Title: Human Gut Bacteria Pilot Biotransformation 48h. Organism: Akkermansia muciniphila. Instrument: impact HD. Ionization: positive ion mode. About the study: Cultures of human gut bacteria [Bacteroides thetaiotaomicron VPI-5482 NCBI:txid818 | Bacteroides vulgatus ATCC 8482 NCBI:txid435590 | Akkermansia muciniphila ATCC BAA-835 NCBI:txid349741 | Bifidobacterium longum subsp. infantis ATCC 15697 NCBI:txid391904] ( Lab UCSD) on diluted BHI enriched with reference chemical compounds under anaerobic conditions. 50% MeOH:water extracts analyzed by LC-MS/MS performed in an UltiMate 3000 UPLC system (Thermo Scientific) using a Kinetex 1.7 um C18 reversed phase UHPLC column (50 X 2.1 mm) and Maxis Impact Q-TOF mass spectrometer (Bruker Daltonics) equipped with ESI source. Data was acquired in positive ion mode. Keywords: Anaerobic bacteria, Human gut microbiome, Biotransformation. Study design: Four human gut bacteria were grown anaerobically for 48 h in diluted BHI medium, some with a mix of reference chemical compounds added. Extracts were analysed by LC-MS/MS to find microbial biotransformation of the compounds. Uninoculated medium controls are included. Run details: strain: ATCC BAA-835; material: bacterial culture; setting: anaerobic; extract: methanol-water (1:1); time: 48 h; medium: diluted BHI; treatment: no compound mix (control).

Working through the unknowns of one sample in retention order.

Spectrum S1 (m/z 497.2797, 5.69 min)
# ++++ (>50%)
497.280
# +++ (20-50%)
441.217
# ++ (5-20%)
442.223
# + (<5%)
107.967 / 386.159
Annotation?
Tentatively Cc1c(C)c(S(=O)(=O)NC(N)=NCCCC(N)C(=O)OC(C)(C)C)c(C)c2c1OC(C)(C)CC2 (C24H40N4O5S, [M+H]+). A better scan would help confirm this.
Ranked candidates for C24H40N4O5S [M+H]+: Cc1c(C)c(S(=O)(=O)NC(N)=NCCCC(N)C(=O)OC(C)(C)C)c(C)c2c1OC(C)(C)CC2 (0.62) | other (0.38)
Fragment ions: 441.217: C20H33N4O5S+ (C4H8 lost) | 497.280: precursor

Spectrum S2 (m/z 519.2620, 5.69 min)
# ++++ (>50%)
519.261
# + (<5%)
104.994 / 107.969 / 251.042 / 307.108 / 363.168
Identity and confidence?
Likely formula C24H40N4O5S ([M+Na]+, ion C24H40N4NaO5S+). This ion alone may not settle the call.

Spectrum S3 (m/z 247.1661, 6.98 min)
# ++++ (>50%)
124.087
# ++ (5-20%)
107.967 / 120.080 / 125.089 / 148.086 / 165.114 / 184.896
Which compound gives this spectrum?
Tentative composition C12H19N6+.
Fragment ions: 120.080: C8H10N+ (C4H9N5 lost) | 124.087: C6H10N3+ (C6H9N3 lost) | 148.086: C8H10N3+ (C4H9N3 lost) | 165.114: C8H13N4+ (C4H6N2 lost)

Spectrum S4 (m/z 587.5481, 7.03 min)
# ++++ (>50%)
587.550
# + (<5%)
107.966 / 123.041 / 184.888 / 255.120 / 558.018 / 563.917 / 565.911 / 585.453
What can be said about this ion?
Likely inorganic or metal-containing ion. A better scan would help confirm this.

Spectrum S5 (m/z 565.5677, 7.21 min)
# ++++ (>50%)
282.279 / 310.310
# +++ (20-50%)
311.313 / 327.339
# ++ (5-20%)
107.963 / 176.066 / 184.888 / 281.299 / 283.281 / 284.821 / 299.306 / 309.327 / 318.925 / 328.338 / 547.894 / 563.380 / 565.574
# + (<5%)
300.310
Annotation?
Tentative composition C36H73N2O2+. The call may need more than this one scan.
Ranked candidates for C36H72N2O2 [M+H]+: N-[2-(hexadecanoylamino)ethyl]octadecanamide, CCCCCCCCCCCCCCCCCC(=O)NCCNC(=O)CCCCCCCCCCCCCCC (0.11) | CCCCCCCCCCCCCCCC(=O)NCCN(CC)C(=O)CCCCCCCCCCCCCCC (in silico) (0.05) | other (0.84)
Fragment ions: 282.279: C18H36NO+ | 299.306: C18H39N2O+ | 309.327: C20H41N2+ | 310.310: C20H40NO+ | 327.339: C20H43N2O+

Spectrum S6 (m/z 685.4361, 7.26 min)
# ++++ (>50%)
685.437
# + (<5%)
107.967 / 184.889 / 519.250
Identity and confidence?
Likely siloxane background ion. A better scan would help confirm this.

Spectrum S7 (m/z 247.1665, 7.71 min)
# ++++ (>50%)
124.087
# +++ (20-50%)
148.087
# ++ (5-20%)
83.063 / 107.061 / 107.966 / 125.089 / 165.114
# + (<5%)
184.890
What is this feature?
Tentative composition C12H19N6+.
Fragment ions: 107.061: C6H7N2+ (C6H12N4 lost) | 124.087: C6H10N3+ (C6H9N3 lost) | 148.087: C8H10N3+ (C4H9N3 lost) | 165.114: C8H13N4+ (C4H6N2 lost)

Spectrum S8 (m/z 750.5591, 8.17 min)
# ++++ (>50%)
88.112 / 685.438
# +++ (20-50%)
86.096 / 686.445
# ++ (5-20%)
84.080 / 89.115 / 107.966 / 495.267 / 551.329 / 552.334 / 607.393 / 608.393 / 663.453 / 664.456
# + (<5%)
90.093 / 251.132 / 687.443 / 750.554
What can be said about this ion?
Fragments with one fitting formula: 88.112 C5H14N+, 86.096 C5H12N+, 84.080 C5H10N+. Often a marker: 86.096 (leucine or isoleucine immonium); isomers are possible. No formula scored well. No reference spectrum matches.
